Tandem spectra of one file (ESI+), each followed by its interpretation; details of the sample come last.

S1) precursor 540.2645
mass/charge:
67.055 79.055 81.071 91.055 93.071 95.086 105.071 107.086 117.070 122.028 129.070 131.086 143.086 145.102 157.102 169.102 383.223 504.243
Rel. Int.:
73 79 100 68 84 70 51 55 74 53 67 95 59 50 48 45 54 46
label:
[C5H7+] [C6H7+] [C6H9+] [C7H7+] [C7H9+] [C7H11+] [C8H9+] [C8H11+] [C9H9+] [C3H8NO2S+] [C10H9+] [C10H11+] [C11H11+] [C11H13+] [C12H13+] [C13H13+] [C24H31O4+ loss of C3H11NO4S] [C27H38NO6S+ loss of 2 H2O]
Assignment: Tentative composition C27H42NO8S+. Retention 642 s.

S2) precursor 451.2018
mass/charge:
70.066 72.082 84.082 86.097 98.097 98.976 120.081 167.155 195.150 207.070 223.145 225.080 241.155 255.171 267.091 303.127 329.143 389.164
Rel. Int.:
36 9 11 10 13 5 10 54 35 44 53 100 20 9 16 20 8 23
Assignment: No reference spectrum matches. No formula scored well. Small ions: 167.155 C10H19N2+, 120.081 C8H10N+, 98.097 C6H12N+, 86.097 C5H12N+, 84.082 C5H10N+. Retention 642 s.

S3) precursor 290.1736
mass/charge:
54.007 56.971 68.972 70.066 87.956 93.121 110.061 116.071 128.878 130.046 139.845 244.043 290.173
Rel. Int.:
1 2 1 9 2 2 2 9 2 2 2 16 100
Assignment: The ion is C15H25NNaO3+. This ion alone may not settle the call. Retention 643 s.

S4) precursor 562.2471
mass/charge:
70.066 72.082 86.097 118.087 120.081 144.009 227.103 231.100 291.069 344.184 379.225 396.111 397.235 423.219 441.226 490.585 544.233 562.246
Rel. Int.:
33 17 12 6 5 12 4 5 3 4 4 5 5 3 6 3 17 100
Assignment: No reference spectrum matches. No formula scored well. Small ions: 120.081 C8H10N+, 118.087 C5H12NO2+, 86.097 C5H12N+. Commonly read as 86.097 (leucine or isoleucine immonium), though other structures fit. Retention 643 s.

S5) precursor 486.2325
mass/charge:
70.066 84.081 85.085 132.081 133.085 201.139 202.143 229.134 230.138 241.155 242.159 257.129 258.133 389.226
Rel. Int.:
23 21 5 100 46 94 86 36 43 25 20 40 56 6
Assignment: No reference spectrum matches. No formula scored well. Small ions: 132.081 C9H10N+, 84.081 C5H10N+. Commonly read as 84.081 (lysine or pipecolate immonium), though other structures fit. Retention 644 s.

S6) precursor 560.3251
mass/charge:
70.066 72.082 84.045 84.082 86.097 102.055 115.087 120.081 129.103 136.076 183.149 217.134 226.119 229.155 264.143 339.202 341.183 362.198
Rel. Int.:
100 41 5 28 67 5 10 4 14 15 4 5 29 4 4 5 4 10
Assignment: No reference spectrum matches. No formula scored well. Small ions: 136.076 C8H10NO+, 129.103 C6H13N2O+, 115.087 C5H11N2O+, 86.097 C5H12N+, 84.082 C5H10N+, 84.045 C4H6NO+. Commonly read as 86.097 (leucine or isoleucine immonium), 84.082 (lysine or pipecolate immonium), though other structures fit. Retention 644 s.

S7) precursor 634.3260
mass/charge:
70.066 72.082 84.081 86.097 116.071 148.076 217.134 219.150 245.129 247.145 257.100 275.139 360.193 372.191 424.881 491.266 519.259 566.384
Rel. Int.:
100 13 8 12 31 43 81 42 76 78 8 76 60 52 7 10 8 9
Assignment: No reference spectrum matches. No formula scored well. Small ions: 148.076 C9H10NO+, 116.071 C5H10NO2+, 86.097 C5H12N+, 84.081 C5H10N+. Retention 645 s.

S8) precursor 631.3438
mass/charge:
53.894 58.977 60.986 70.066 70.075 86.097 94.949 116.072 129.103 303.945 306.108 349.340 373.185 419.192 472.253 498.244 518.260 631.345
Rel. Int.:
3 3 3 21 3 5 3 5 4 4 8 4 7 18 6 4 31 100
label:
- - - [C4H8N+] - [C5H12N+] - [C5H10NO2+] [C6H13N2O+] - [C12H17N3NaO5+] - - [C18H28N4NaO6+] - - [C23H37N5NaO7+ loss of C6H11NO] [C29H48N6NaO8+ precursor]
Assignment: Tentative composition C29H48N6NaO8+. This ion alone may not settle the call. Retention 645 s.

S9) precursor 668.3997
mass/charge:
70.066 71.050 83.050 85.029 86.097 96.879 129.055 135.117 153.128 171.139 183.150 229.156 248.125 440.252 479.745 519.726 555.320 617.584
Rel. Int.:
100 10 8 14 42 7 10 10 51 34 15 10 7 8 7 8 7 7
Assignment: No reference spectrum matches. No formula scored well. Small ions: 171.139 C10H19O2+, 153.128 C10H17O+, 135.117 C10H15+, 129.055 C6H9O3+, 86.097 C5H12N+, 85.029 C4H5O2+, 71.050 C4H7O+. Commonly read as 86.097 (leucine or isoleucine immonium), though other structures fit. Retention 645 s.

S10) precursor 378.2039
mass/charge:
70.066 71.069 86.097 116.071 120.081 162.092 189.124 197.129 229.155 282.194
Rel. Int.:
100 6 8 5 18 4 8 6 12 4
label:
[C4H8N+] - [C5H12N+] [C5H10NO2+] [C8H10N+] [C10H12NO+] [C8H17N2O3+ loss of C11H11NO2] [C10H17N2O2+ loss of C9H11NO3] [C11H21N2O3+ loss of C8H7NO2] -
Assignment: Tentative composition C19H28N3O5+. This ion alone may not settle the call. Retention 648 s.

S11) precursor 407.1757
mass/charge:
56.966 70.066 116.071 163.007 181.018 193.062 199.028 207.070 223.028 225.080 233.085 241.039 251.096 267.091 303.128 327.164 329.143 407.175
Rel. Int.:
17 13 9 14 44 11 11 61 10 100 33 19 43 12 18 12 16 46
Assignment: Likely calcium adduct ion: CaC17H34NO5Cl+. Retention 648 s.

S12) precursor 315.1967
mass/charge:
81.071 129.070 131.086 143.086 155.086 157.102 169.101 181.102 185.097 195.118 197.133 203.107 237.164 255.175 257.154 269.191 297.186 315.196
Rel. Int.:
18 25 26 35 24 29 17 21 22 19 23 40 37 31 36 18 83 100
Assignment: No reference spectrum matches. No formula scored well. Losses from the precursor: H2O to 297.186, CH2O2 to 269.191, C2H4O2 to 255.175. Small ions: 169.101 C13H13+, 157.102 C12H13+, 155.086 C12H11+, 143.086 C11H11+, 131.086 C10H11+, 129.070 C10H9+, 81.071 C6H9+. Retention 649 s.

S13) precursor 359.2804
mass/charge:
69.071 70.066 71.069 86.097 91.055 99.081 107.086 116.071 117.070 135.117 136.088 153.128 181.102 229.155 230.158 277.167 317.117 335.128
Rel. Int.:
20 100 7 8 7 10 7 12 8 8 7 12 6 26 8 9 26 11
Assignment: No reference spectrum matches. No formula scored well. Small ions: 153.128 C10H17O+, 136.088 C7H10N3+, 135.117 C10H15+, 117.070 C9H9+, 116.071 C5H10NO2+, 107.086 C8H11+, 99.081 C6H11O+, 91.055 C7H7+, 86.097 C5H12N+. Retention 649 s.

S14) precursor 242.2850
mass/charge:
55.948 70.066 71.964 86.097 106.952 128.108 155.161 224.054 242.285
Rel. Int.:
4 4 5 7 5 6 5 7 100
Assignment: The ion is C16H36N+. Retention 650 s.

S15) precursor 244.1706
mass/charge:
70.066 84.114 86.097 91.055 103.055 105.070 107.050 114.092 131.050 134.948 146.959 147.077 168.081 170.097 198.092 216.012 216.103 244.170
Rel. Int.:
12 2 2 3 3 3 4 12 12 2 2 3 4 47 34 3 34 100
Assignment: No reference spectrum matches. No formula scored well. Small ions: 170.097 C12H12N+, 114.092 C6H12NO+, 107.050 C7H7O+, 105.070 C8H9+, 103.055 C8H7+, 91.055 C7H7+. Retention 650 s.

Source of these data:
Sample origin: Bacillus amyloliquefaciens
Instrument: Q Exactive
Preparation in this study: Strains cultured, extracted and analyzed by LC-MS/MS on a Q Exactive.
Strain: GZYCT-4
Study: Tiny Earth JGI strains Batch 1
